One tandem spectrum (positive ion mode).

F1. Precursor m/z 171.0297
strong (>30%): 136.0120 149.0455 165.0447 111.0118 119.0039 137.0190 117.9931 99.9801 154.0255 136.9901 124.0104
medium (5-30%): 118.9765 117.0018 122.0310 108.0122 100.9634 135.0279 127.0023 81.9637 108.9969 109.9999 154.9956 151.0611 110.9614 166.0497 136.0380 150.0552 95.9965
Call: Small ions: 127.0023 C5H3O4+. Retention 0.2 min.

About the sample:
The study covers: Paenibacillus peoriae KCTC 3763, Pseudomonas fluorescens
MS platform: impact HD
Time: day 1
Material: ground coffee culture extract
Extract: 50% methanol in water
Study: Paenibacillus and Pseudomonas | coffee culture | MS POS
Keywords: Coffee, Microbial culture
MassIVE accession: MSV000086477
